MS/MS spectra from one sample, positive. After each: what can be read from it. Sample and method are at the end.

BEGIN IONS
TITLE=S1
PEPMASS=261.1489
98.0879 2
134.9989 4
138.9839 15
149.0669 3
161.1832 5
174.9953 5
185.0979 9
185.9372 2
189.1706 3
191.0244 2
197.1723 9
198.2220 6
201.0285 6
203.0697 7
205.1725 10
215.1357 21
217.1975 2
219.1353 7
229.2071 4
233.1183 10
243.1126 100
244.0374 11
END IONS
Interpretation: Ion formula C16H21O3+; adduct and structure open. This scan alone may not settle the call. Much of the strong signal is not assigned to this ion. Observed at 559 s.

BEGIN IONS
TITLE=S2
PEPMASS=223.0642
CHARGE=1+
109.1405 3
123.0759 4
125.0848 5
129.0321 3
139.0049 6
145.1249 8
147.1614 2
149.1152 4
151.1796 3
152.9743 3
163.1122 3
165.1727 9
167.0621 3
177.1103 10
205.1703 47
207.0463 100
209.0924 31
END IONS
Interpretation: Likely siloxane background ion. This scan alone may not settle the call. Estimated probability 0.93. Observed at 619 s.

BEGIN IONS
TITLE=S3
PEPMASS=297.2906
95.0851 1
98.0963 1 C6H12N+
99.0915 24 C5H11N2+
105.0333 1
109.1013 1 C8H13+
112.0758 1
123.1169 6 C9H15+
137.0964 1
140.1435 24 C9H18N+
149.1327 1 C11H17+
155.1544 6 C9H19N2+
158.1544 1 C9H20NO+
169.1337 1 C9H17N2O+
175.0755 4
183.1491 1 C10H19N2O+
222.2226 1
224.2012 2 C14H26NO+ loss of C4H11N
233.2273 1 C17H29+ loss of CH8N2O
243.2107 1
261.2219 1
279.2320 7
297.2901 100 C18H37N2O+ precursor
END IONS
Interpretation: Likely formula C18H36N2O ([M+H]+, ion C18H37N2O+). Estimated probability 0.86. Observed at 608 s.
Ranked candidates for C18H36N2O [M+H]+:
  N-(2,2,6,6-tetramethylpiperidin-4-yl)nonanamide, CCCCCCCCC(=O)NC1CC(C)(C)NC(C)(C)C1, p=0.16
  CC1(C)CC(OC2CC(C)(C)NC(C)(C)C2)CC(C)(C)N1, p=0.14
  CC1(C)CCCC(C)(C)N1N1C(C)(C)CC(O)CC1(C)C, p=0.10
  none of these, p=0.60

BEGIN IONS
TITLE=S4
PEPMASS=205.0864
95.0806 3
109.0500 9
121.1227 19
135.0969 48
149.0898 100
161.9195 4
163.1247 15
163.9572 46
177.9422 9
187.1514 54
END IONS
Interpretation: Best ion formula, uncertain: C12H13O3+. This scan alone may not settle the call. Much of the strong signal is not assigned to this ion. Observed at 625 s.

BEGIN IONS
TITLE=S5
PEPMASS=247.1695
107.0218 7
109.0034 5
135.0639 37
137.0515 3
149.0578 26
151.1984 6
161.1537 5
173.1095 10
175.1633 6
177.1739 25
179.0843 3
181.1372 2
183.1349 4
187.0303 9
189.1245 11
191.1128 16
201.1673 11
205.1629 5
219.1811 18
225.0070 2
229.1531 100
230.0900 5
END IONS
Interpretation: Ion formula C16H23O2+; adduct and structure open. This scan alone may not settle the call. Much of the strong signal is not assigned to this ion. Observed at 561 s.

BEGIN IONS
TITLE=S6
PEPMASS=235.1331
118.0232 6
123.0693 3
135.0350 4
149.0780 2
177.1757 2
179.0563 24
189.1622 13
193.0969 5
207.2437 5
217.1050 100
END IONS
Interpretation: Ion formula C14H19O3+; adduct and structure open. This scan alone may not settle the call. Much of the strong signal is not assigned to this ion. Observed at 508 s.

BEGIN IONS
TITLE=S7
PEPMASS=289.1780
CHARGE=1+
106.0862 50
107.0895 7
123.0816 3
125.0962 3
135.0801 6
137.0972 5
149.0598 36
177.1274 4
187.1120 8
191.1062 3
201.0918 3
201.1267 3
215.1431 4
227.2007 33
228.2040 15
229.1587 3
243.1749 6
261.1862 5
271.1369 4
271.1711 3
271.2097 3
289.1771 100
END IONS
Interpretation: Small ions: 125.0962 C8H13O+. Observed at 523 s.

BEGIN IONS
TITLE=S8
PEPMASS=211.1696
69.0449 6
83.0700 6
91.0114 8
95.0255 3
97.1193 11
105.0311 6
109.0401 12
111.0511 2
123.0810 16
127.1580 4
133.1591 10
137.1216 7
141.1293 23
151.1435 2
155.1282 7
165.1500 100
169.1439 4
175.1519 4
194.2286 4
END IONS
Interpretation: Ion formula C13H23O2+; adduct and structure open. This scan alone may not settle the call. Much of the strong signal is not assigned to this ion. Observed at 623 s.

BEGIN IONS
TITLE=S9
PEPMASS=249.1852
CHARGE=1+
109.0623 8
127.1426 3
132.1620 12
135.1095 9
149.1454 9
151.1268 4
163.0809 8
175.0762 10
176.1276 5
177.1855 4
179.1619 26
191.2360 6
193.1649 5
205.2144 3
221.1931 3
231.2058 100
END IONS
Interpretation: Ion formula C16H25O2+; adduct and structure open. This scan alone may not settle the call. Much of the strong signal is not assigned to this ion. Observed at 566 s.

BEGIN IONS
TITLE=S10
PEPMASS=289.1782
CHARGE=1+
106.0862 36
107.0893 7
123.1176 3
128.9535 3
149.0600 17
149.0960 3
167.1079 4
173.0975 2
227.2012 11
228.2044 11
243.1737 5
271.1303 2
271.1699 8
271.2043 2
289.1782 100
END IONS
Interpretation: Precursor loses CH2O2 to 243.1737. Small ions: 123.1176 C9H15+. Observed at 584 s.

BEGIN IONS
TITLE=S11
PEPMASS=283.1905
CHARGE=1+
95.0853 19 C7H11+
109.1011 48 C8H13+
123.1168 35 C9H15+
135.0803 28 C9H11O+
135.1171 19 C10H15+
139.0754 24 C8H11O2+
149.0963 24 C10H13O+
153.0911 37 C9H13O2+
161.0600 38
163.1483 61 C12H19+
165.1639 85 C12H21+
181.0862 21 C10H13O3+
187.1482 21 C14H19+ loss of C2H8O4
191.1432 26 C13H19O+ loss of C3H8O3
195.1016 40 C11H15O3+ loss of C5H12O
205.1589 53 C14H21O+ loss of C2H6O3
209.1537 72 C13H21O2+ loss of C3H6O2
227.0836 22
233.1537 47 C15H21O2+ loss of CH6O2
251.1644 39 C15H23O3+ loss of CH4O
265.1225 100
283.1888 94 C16H27O4+ precursor
END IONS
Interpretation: Likely formula C16H26O4 ([M+H]+, ion C16H27O4+). Estimated probability 0.85. Observed at 581 s.

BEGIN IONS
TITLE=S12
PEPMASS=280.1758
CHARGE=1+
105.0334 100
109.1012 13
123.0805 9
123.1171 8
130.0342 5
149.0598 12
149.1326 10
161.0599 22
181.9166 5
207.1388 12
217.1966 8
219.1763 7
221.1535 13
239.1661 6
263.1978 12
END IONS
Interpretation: Tentative formulas, best first: C12H26NO6+ (score 0.39, explains 49%). Observed at 552 s.

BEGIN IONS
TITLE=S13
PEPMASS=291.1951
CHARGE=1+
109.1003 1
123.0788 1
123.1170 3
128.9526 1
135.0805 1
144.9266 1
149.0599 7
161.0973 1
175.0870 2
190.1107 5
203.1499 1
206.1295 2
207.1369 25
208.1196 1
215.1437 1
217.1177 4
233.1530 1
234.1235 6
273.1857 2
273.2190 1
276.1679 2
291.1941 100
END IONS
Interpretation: Best ion formula, uncertain: C18H27O3+. This spectrum alone may not be enough to confirm it. Observed at 615 s.

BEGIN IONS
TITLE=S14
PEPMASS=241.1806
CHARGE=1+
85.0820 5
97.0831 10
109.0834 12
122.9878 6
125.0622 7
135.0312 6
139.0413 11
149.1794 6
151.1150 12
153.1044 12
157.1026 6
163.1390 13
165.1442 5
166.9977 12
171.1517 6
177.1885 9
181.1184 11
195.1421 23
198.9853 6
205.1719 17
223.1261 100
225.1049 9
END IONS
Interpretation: Ion formula C14H25O3+; adduct and structure open. This scan alone may not settle the call. Much of the strong signal is not assigned to this ion. Observed at 514 s.

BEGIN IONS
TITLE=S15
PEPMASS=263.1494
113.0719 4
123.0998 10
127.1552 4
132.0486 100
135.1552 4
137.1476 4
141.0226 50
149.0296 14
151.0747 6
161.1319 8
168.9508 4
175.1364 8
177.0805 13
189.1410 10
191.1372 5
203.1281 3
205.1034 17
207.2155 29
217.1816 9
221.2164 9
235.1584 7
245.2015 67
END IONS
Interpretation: Best ion formula, uncertain: C12H23O6+. This ion alone may not settle the call. Much of the strong signal is not assigned to this ion. Observed at 579 s.

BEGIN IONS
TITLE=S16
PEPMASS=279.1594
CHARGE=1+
95.0854 19 C7H11+
97.0647 9 C6H9O+
109.1010 18 C8H13+
111.0804 10 C7H11O+
121.1010 11 C9H13+
123.0803 13 C8H11O+
123.1156 10
135.1166 9 C10H15+
137.0958 28 C9H13O+
149.0234 100 C8H5O3+
149.0601 43 C9H9O2+
149.1338 10
151.1130 11
166.2127 8
193.1618 8
205.1174 8
211.2676 8
219.1370 11 C14H19O2+ loss of C2H4O2
243.1728 12
261.1868 15
261.2228 14
279.1557 50
END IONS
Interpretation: Likely formula C16H22O4 ([M+H]+, ion C16H23O4+). Class: Benzene and substituted derivatives. Estimated probability 0.90. Observed at 538 s.
Ranked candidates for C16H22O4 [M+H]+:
  Dibutyl phthalate, CCCCOC(=O)c1ccccc1C(=O)OCCCC, p=0.07
  Octyl hydrogen phthalate, CCCCCCCCOC(=O)c1ccccc1C(=O)O, p=0.03
  none of these, p=0.90

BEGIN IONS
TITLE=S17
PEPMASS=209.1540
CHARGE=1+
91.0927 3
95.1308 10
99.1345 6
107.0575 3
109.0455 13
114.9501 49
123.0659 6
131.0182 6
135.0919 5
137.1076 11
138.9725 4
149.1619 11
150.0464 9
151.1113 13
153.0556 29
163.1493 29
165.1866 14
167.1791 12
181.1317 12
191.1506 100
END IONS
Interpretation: Ion formula C13H21O2+; adduct and structure open. This scan alone may not settle the call. Much of the strong signal is not assigned to this ion. Observed at 588 s.

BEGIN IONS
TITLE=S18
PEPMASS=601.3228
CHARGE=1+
101.0596 14 C5H9O2+
102.0911 4
111.0440 48 C6H7O2+
129.0547 50 C6H9O3+
147.0652 6 C6H11O4+
183.1017 44 C10H15O3+
201.1124 100 C10H17O4+
221.0818 3
255.1594 18 C14H23O4+
311.1467 3
329.1588 4 C16H25O7+
401.2175 7 C20H33O8+
END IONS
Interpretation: Likely (AA-BD)3 cyclic, O=C1CCCCC(=O)OCCCCOC(=O)CCCCC(=O)OCCCCOC(=O)CCCCC(=O)OCCCCO1 (C30H48O12, [M+H]+). Class: Carboxylic acids and derivatives. Estimated probability 0.81. Observed at 534 s.
Ranked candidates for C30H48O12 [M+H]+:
  (AA-BD)3 cyclic, O=C1CCCCC(=O)OCCCCOC(=O)CCCCC(=O)OCCCCOC(=O)CCCCC(=O)OCCCCO1, p=0.81
  none of these, p=0.19

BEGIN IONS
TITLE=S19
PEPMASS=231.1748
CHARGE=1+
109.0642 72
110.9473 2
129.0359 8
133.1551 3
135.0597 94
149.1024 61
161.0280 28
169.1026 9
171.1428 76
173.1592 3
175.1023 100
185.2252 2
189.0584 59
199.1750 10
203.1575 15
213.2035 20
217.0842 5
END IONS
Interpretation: Ion formula C16H23O+; adduct and structure open. This scan alone may not settle the call. Much of the strong signal is not assigned to this ion. Observed at 552 s.

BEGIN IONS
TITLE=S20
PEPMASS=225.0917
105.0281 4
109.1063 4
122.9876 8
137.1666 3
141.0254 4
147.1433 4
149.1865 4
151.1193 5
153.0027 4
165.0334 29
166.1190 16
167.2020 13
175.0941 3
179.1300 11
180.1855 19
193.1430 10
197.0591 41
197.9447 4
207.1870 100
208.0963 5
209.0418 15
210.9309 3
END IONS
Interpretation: Ion formula C15H13O2+; adduct and structure open. This scan alone may not settle the call. Much of the strong signal is not assigned to this ion. Observed at 517 s.

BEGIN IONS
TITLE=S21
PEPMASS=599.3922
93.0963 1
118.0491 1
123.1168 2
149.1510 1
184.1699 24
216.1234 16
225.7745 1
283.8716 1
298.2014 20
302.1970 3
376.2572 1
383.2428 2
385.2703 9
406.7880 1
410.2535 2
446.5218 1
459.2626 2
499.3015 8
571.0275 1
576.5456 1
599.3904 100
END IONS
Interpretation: Tentative formulas, best first: C31H55N2O9+ (score 0.10, explains 75%). Small ions: 123.1168 C9H15+. Observed at 576 s.

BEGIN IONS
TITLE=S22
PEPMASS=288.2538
106.0861 100 C4H12NO2+
227.2007 36 C14H27O2+ loss of C2H7NO
270.2430 4 C16H32NO2+ loss of H2O
288.2533 60 C16H34NO3+ precursor
END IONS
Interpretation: Tentatively Lauryl diethanolamide, CCCCCCCCCCCC(=O)N(CCO)CCO or a related isomer (C16H33NO3, [M+H]+). Class: Fatty Acyls. Estimated probability 0.67. Observed at 597 s.
Ranked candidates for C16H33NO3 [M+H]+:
  Lauryl diethanolamide, CCCCCCCCCCCC(=O)N(CCO)CCO, p=0.67
  none of these, p=0.33

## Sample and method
Organism or sample type: Homo sapiens
Acquired on: LTQ Orbitrap Velos
Treatment: icMERS-CoV infection
Method: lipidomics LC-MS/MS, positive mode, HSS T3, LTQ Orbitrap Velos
Material: primary lung fibroblasts
Time: 24 h
Dataset: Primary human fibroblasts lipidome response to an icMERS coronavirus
